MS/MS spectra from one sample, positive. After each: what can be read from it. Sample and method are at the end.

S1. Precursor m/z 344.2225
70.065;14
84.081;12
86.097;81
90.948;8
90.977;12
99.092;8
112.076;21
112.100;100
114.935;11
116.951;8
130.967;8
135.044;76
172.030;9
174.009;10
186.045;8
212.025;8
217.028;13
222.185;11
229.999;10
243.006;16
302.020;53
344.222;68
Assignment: Ion formula C21H30NO3+; adduct and structure open. Observed at 5.6 min.

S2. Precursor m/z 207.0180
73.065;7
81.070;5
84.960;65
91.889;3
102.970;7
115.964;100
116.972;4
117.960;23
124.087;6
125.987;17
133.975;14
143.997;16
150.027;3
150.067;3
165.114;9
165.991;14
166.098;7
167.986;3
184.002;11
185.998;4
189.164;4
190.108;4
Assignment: Likely inorganic or metal-containing ion. Confidence 0.80. Observed at 5.7 min.

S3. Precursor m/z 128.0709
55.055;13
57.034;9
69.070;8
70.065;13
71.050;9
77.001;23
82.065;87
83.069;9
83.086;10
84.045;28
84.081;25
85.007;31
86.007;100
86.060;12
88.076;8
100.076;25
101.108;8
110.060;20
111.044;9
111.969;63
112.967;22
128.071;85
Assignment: Ion formula probably C6H10NO2+. Observed at 5.7 min.

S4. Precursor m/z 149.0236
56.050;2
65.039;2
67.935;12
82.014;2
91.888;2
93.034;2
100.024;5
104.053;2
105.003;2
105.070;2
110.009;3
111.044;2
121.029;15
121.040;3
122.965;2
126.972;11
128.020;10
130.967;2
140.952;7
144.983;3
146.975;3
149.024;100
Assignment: Ion formula C8H5O3+; adduct and structure open. Observed at 5.7 min.

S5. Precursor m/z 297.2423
57.070;23 (C4H9+)
62.060;20
67.055;26 (C5H7+)
69.070;17 (C5H9+)
71.086;84 (C5H11+)
80.948;17
81.070;55 (C6H9+)
83.086;28 (C6H11+)
90.977;16
95.086;56 (C7H11+)
97.101;18 (C7H13+)
99.081;58 (C6H11O+)
109.101;22 (C8H13+)
121.102;17 (C9H13+)
123.117;19 (C9H15+)
135.117;21 (C10H15+)
147.117;56 (C11H15+)
165.128;17 (C11H17O+)
184.889;100
261.222;17 (C18H29O+)
279.232;53 (C18H31O2+)
297.241;36 (precursor)
Assignment: Ion formula C18H33O3+; adduct and structure open. Confidence 1.00. Observed at 5.7 min.

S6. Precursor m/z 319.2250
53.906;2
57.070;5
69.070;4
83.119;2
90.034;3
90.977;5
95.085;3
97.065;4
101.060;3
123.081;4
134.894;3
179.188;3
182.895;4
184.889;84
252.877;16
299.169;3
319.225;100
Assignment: Ion formula C18H32NaO3+; adduct and structure open. This ion alone may not settle the call. Observed at 5.7 min.

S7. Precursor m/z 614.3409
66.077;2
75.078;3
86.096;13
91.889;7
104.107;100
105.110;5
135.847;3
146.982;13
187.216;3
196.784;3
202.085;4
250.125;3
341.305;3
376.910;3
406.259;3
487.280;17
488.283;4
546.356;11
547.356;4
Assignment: Low-mass fragments fit 104.107 C5H14NO+, 86.096 C5H12N+. Observed at 5.8 min.

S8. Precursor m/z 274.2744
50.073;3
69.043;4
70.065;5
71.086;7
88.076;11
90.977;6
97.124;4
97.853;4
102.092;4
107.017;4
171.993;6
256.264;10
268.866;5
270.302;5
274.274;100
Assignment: Ion formula C16H36NO2+; adduct and structure open. Observed at 5.8 min.

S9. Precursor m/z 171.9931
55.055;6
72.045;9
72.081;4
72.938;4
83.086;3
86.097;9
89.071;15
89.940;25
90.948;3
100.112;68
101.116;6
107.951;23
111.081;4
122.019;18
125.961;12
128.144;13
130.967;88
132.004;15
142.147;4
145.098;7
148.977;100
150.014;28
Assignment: Likely inorganic or metal-containing ion. Confidence 0.80. Observed at 5.8 min.

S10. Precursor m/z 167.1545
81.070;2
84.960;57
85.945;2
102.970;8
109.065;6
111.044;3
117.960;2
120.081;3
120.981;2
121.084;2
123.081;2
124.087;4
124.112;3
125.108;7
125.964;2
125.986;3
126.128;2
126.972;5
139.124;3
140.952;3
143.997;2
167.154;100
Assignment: Ion formula probably C10H19N2+. The call may need more than this one scan. Observed at 5.8 min.

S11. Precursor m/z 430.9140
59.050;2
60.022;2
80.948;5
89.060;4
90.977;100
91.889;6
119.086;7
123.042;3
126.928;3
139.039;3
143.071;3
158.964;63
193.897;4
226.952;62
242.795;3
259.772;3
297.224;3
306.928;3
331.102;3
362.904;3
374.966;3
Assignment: Reads as salt cluster ion (C6H6O12Na7+). Confidence 0.84. Observed at 5.8 min.

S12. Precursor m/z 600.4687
67.054;3
87.044;6 (C4H7O2+)
89.060;100 (C4H9O2+)
89.948;3
90.063;4
91.890;6
95.134;3
129.875;3
133.086;63 (C6H13O3+)
155.011;5
177.113;18 (C8H17O4+)
185.202;4
200.078;3
283.177;4
299.138;5
313.155;13
314.158;9
341.305;7
349.662;4
415.254;11 (C18H39O10+)
Assignment: [M+NH4]+ of C30H62O10; probably Polidocanol, CCCCCCCCCCCCOCCOCCOCCOCCOCCOCCOCCOCCOCCO or a near isomer. Confidence 0.84. Observed at 5.8 min.
Chance of each structure for C30H62O10 [M+NH4]+: Polidocanol, CCCCCCCCCCCCOCCOCCOCCOCCOCCOCCOCCOCCOCCO (0.84) | none of these (0.16)

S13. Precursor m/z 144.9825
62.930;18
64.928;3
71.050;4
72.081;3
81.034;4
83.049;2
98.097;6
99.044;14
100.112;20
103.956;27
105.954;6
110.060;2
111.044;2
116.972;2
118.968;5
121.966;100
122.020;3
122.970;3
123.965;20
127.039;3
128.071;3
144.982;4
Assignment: Likely inorganic or metal-containing ion. Confidence 0.80. Observed at 5.8 min.

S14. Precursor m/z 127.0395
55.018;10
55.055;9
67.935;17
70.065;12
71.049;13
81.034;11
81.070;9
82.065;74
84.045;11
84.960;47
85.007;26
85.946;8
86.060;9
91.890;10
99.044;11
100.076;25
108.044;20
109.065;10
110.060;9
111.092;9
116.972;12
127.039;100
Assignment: Precursor loses CO to 99.044, CH2O2 to 81.034. Low-mass fragments fit 99.044 C5H7O2+, 81.034 C5H5O+, 71.049 C4H7O+, 55.055 C4H7+, 55.018 C3H3O+. Observed at 5.8 min.

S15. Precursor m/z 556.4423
87.044;4 (C4H7O2+)
89.060;100 (C4H9O2+)
90.063;5
90.977;3
133.086;64 (C6H13O3+)
134.090;3
177.113;17 (C8H17O4+)
283.175;4
371.228;18 (C16H35O9+)
372.231;3
Assignment: [M+NH4]+ of C28H58O9; probably Octaethylene glycol monododecyl ether, CCCCCCCCCCCCOCCOCCOCCOCCOCCOCCOCCOCCO or a near isomer. Class: Organooxygen compounds. Confidence 0.74. Observed at 5.8 min.
Chance of each structure for C28H58O9 [M+NH4]+: Octaethylene glycol monododecyl ether, CCCCCCCCCCCCOCCOCCOCCOCCOCCOCCOCCOCCO (0.74) | none of these (0.26)

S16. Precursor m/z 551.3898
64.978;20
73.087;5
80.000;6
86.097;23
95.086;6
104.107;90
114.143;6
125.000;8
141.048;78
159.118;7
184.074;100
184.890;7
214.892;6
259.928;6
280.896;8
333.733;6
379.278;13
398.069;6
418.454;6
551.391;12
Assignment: A weak lead: LPC 20:1, C28H56NO7P, [M+H]+. The selected precursor is its M+1 isotope peak. Confidence 0.64. Observed at 5.8 min.

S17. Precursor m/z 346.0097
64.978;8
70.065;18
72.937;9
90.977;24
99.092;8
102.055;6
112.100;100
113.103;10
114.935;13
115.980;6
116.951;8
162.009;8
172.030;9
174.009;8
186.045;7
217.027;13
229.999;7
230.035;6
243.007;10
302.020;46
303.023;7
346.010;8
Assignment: Reads as iron adduct ion (FeC10H14N2O8+). Confidence 0.56. Observed at 5.8 min.

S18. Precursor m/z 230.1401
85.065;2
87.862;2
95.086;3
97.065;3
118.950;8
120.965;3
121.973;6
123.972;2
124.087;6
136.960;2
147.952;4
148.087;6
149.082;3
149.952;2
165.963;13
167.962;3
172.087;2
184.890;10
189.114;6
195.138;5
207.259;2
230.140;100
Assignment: Ion formula probably C12H16N5+. This scan alone may not settle the call. Observed at 5.9 min.

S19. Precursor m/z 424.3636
89.060;100
90.063;5
133.086;63
134.090;5
151.097;5 (C6H15O4+)
177.113;9
195.123;5 (C8H19O5+)
231.096;3
239.149;66 (C10H23O6+)
240.152;8
Assignment: [M+NH4]+ of C22H46O6; probably Laureth-5, CCCCCCCCCCCCOCCOCCOCCOCCOCCO or a near isomer. Class: Organooxygen compounds. Confidence 0.78. Observed at 5.9 min.
Chance of each structure for C22H46O6 [M+NH4]+: Laureth-5, CCCCCCCCCCCCOCCOCCOCCOCCOCCO (0.49) | CCCCCCCCCCC(C)OCCOCCOCCOCCOCCO (0.17) | CCCCCCCCCC(CC)OCCOCCOCCOCCOCCO (0.09) | CCCCCCCC(CCCC)OCCOCCOCCOCCOCCO (0.04) | none of these (0.21)

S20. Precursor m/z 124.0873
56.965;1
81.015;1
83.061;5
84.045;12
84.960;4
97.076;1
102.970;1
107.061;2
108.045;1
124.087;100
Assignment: Ion formula probably C6H10N3+. Observed at 5.9 min.

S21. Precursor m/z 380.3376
57.070;3
89.060;92
90.063;5
107.070;7 (C4H11O3+)
133.086;46
134.090;2
151.097;8 (C6H15O4+)
177.112;8
195.123;100 (C8H19O5+)
196.127;8
Assignment: [M+NH4]+ of C20H42O5; a weak lead is 3,6,9,12-Tetraoxatetracosan-1-ol, CCCCCCCCCCCCOCCOCCOCCOCCO or something close to it. Class: Organooxygen compounds. Confidence 0.69. Observed at 5.9 min.
Chance of each structure for C20H42O5 [M+NH4]+: 3,6,9,12-Tetraoxatetracosan-1-ol, CCCCCCCCCCCCOCCOCCOCCOCCO (0.69) | 2-[2-[2-(2-dodecan-2-yloxyethoxy)ethoxy]ethoxy]ethanol, CCCCCCCCCCC(C)OCCOCCOCCOCCO (0.09) | 2-[2-[2-(2-dodecan-3-yloxyethoxy)ethoxy]ethoxy]ethanol, CCCCCCCCCC(CC)OCCOCCOCCOCCO (0.06) | none of these (0.16)

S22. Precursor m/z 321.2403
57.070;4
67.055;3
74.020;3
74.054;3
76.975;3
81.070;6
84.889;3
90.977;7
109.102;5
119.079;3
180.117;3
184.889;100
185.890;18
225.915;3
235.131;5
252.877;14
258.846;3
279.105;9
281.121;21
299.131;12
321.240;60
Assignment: Ion formula C18H34NaO3+; adduct and structure open. This ion alone may not settle the call. Some main peaks are unassigned, so the spectrum may be mixed. Observed at 5.9 min.

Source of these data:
Sample origin: Homo sapiens
Instrument: Q Exactive
Study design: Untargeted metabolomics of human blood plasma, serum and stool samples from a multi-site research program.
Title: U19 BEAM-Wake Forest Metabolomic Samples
